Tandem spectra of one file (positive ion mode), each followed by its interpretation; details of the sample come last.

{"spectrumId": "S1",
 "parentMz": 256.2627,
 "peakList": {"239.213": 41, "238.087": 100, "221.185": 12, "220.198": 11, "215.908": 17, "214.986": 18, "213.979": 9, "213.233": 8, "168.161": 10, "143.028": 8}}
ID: Ion formula probably C16H34NO+. This scan alone may not settle the call. Much of the strong signal is not assigned to this ion. RT = 1.8 min

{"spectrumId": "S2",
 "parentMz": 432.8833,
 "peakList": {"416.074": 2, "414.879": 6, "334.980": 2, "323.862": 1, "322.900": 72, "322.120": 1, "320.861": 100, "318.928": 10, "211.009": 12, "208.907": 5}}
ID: Likely inorganic or metal-containing ion. (p = 0.65). RT = 2.4 min

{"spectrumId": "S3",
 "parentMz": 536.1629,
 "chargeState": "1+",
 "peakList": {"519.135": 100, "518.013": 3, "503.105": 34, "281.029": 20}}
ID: Likely siloxane background ion. This scan alone may not settle the call. (p = 0.93). RT = 1.5 min

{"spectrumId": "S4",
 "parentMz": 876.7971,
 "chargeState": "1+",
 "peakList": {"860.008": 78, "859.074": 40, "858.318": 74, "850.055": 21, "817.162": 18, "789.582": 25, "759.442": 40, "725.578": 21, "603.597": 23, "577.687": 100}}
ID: Ion formula probably C55H106NO6+. This scan alone may not settle the call. Much of the strong signal is not assigned to this ion. RT = 3.2 min

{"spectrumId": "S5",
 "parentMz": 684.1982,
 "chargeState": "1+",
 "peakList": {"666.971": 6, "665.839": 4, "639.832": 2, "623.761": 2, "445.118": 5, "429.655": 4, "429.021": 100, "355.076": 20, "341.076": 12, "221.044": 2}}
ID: Likely siloxane background ion. This scan alone may not settle the call. (p = 0.87). RT = 1.7 min

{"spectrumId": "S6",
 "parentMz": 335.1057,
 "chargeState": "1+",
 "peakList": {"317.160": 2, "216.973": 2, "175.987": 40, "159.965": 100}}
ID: Composition C16H19N2O4S+; not identified further. This scan alone may not settle the call. Much of the strong signal is not assigned to this ion. RT = 2.6 min

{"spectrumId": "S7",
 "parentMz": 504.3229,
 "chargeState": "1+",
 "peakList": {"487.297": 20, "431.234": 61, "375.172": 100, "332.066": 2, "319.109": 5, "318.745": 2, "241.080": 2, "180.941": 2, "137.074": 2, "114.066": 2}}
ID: Ion C29H47NO4P+, likely [M+NH4]+ of C29H43O4P; structure open. (p = 0.73). RT = 2.6 min.
Fragment ions: m/z 319.109 C17H20O4P+ | m/z 375.172 C21H28O4P+ | m/z 431.234 C25H36O4P+ (C4H11N lost) | m/z 487.297 C29H44O4P+ (NH3 lost)
Candidates for C29H43O4P [M+NH4]+, with the chance of each: CC(C)(C)c1cc2c(c(C(C)(C)C)c1)OP(=O)(O)Oc1c(cc(C(C)(C)C)cc1C(C)(C)C)C2: 0.36 | none of these: 0.64

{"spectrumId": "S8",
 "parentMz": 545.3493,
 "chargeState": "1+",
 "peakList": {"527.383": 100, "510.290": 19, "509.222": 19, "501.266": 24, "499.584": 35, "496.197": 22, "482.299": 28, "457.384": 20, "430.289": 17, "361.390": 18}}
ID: Ion formula probably C31H50N2O4P+. This ion alone may not settle the call. Much of the strong signal is not assigned to this ion. RT = 2.7 min

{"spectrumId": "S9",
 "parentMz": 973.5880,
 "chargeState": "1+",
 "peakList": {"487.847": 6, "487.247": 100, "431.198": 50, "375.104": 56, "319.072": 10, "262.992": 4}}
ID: Ion formula probably C58H87O8P2+. This scan alone may not settle the call. (p = 0.82). RT = 2.7 min.
Fragment ions: m/z 375.104 C26H15O3+
Candidates for C29H43O4P [2M+H]+, with the chance of each: CC(C)(C)c1cc2c(c(C(C)(C)C)c1)OP(=O)(O)Oc1c(cc(C(C)(C)C)cc1C(C)(C)C)C2: 0.30 | none of these: 0.70

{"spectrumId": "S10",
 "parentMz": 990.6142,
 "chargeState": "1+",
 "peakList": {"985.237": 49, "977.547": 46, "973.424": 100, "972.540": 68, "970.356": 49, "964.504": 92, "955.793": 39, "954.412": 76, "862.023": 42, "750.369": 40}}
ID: Ion formula probably C58H90NO8P2+. This ion alone may not settle the call. Much of the strong signal is not assigned to this ion. RT = 2.8 min

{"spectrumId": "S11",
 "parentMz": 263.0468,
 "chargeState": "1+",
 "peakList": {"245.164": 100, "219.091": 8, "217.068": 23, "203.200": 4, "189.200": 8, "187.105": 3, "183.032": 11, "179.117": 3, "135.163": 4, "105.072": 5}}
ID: Ion formula probably C13H12O4P+. This scan alone may not settle the call. RT = 2.7 min

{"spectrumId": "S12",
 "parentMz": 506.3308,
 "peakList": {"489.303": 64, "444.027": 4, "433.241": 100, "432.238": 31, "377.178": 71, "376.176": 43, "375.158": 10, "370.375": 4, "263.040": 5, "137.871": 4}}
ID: Ion formula probably C29H47NO4P+. What was isolated is the M+2 isotope of that ion. RT = 2.7 min

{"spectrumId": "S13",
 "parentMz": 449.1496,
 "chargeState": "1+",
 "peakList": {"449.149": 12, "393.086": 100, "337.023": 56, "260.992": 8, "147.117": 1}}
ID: Ion formula probably C19H31O8P2+. This scan alone may not settle the call. (p = 0.71). RT = 2.7 min.
Fragment ions: m/z 260.992 C5H11O8P2+ | m/z 337.023 C11H15O8P2+ | m/z 393.086 C15H23O8P2+ (C4H8 lost) | m/z 449.149 precursor
Candidates for C19H30O8P2 [M+H]+, with the chance of each: CC(C)(C)c1ccc(OP2(=O)OCC3(COP(=O)(O)OC3)CO2)c(C(C)(C)C)c1: 0.32 | none of these: 0.68

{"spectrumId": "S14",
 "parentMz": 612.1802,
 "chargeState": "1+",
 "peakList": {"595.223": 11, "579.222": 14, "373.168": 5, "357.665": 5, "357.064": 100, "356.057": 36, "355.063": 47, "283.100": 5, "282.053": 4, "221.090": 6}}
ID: Likely siloxane background ion. This scan alone may not settle the call. (p = 0.93). RT = 1.7 min

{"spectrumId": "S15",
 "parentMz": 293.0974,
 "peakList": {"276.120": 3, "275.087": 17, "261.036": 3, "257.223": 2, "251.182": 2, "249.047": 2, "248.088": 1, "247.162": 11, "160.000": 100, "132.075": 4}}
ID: Likely EDTA, O=C(O)CN(CCN(CC(=O)O)CC(=O)O)CC(=O)O (C10H16N2O8, [M+H]+). Likely class: Carboxylic acids and derivatives. This scan alone may not settle the call. (p = 0.88). RT = 2.6 min.
Fragment ions: m/z 160.000 C5H4O6+• | m/z 275.087 C10H15N2O7+ (H2O lost)
Candidates for C10H16N2O8 [M+H]+, with the chance of each: EDTA, O=C(O)CN(CCN(CC(=O)O)CC(=O)O)CC(=O)O: 0.88 | none of these: 0.12

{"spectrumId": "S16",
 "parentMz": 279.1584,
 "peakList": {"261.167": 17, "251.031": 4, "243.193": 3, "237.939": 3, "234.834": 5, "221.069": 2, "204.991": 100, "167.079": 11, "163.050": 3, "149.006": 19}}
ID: Ion formula probably C16H23O4+. This scan alone may not settle the call. Much of the strong signal is not assigned to this ion. RT = 1.4 min

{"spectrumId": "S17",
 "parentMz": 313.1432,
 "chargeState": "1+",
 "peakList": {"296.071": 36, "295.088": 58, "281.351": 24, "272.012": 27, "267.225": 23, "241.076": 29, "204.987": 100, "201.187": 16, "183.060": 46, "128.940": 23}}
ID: Ion formula probably C19H21O4+. This scan alone may not settle the call. Much of the strong signal is not assigned to this ion. RT = 2.1 min

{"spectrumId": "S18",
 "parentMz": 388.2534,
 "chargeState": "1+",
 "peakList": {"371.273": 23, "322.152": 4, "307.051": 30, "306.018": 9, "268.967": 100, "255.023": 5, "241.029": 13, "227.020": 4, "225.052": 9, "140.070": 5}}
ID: Ion formula probably C16H38NO9+. This scan alone may not settle the call. Much of the strong signal is not assigned to this ion. RT = 3.2 min

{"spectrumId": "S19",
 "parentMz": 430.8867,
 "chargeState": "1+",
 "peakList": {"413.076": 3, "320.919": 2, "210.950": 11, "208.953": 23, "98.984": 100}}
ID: Likely inorganic or metal-containing ion. (p = 0.80). RT = 2.3 min

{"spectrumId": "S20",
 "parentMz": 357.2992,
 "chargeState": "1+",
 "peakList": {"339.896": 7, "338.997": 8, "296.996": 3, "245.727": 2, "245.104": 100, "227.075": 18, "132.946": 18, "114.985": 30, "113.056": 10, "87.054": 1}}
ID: Composition C21H41O4+; not identified further. This scan alone may not settle the call. Much of the strong signal is not assigned to this ion. RT = 2.2 min

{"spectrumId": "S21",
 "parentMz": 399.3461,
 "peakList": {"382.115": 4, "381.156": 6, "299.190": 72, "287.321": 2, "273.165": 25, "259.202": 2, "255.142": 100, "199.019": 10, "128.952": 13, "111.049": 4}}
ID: Composition C24H47O4+; not identified further. This scan alone may not settle the call. Much of the strong signal is not assigned to this ion. RT = 1.7 min

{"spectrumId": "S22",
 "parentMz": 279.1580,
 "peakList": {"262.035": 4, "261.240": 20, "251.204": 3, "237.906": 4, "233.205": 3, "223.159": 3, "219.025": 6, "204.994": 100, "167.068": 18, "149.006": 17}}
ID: Ion formula probably C16H23O4+. This scan alone may not settle the call. Much of the strong signal is not assigned to this ion. RT = 2.4 min

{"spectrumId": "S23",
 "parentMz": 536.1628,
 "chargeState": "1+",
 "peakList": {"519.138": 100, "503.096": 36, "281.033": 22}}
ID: Likely siloxane background ion. This scan alone may not settle the call. (p = 0.93). RT = 2.5 min

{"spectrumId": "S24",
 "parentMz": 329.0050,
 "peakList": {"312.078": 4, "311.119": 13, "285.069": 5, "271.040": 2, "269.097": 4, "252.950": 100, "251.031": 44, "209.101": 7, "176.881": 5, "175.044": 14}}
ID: Ion C10H14KN2O4S2+, likely [M+K]+ of C10H14N2O4S2; structure open. Likely class: Benzene and substituted derivatives. This scan alone may not settle the call. (p = 0.93). RT = 2.2 min.
Fragment ions: m/z 252.950 C7H6KN2O2S2+ (C3H8O2 lost)

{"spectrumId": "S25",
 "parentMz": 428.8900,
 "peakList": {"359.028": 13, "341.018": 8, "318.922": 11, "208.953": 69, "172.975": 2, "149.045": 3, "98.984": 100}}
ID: [M+H]+ of C9H15Cl6O4P; probably Tris(1,3-dichloro-2-propyl) phosphate, O=P(OC(CCl)CCl)(OC(CCl)CCl)OC(CCl)CCl or a near isomer. Likely class: Organic phosphoric acids and derivatives. (p = 0.77). RT = 1.6 min.
Fragment ions: m/z 208.953 C3H8Cl2O4P+
Candidates for C9H15Cl6O4P [M+H]+, with the chance of each: Tris(1,3-dichloro-2-propyl) phosphate, O=P(OC(CCl)CCl)(OC(CCl)CCl)OC(CCl)CCl: 0.40 | none of these: 0.60

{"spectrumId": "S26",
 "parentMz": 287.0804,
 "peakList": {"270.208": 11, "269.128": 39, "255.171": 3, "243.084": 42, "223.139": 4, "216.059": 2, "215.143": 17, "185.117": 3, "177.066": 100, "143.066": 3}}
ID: Ion formula probably C9H21O6P2+. RT = 2.5 min

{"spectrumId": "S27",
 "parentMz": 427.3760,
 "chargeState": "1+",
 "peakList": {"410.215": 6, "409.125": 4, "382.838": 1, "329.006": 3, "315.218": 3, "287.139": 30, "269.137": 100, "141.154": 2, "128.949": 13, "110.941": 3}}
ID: Composition C26H51O4+; not identified further. This scan alone may not settle the call. Much of the strong signal is not assigned to this ion. RT = 2.4 min

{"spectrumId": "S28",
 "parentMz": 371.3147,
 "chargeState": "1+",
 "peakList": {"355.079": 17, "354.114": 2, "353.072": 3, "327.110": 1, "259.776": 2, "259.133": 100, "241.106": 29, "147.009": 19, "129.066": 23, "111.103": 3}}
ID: Composition C22H43O4+; not identified further. This scan alone may not settle the call. Much of the strong signal is not assigned to this ion. RT = 2.3 min

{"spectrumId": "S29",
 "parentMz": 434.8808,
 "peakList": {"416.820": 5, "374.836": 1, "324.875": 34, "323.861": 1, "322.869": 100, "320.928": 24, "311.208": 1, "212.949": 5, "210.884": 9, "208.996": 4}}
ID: Likely inorganic or metal-containing ion. (p = 0.80). RT = 1.7 min

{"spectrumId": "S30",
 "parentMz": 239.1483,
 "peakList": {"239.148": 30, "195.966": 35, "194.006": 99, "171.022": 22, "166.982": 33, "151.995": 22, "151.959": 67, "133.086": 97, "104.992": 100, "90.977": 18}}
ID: Composition C10H23O6+; not identified further. This scan alone may not settle the call. Much of the strong signal is not assigned to this ion. RT = 3.2 min

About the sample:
Source: Homo sapiens
Mass spectrometer: LTQ Orbitrap Velos
Study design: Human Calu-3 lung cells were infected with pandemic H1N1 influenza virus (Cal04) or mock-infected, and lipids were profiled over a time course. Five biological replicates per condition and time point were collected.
Sample: extract: MPLEx chloroform/methanol, organic phase (lipids); material: cultured lung cells, lipid extract; strain: Calu-3; time: 12 h; treatment: pandemic H1N1 influenza virus (Cal04); method: lipidomics LC-MS/MS, positive mode, C18 column, LTQ Orbitrap Velos
Project: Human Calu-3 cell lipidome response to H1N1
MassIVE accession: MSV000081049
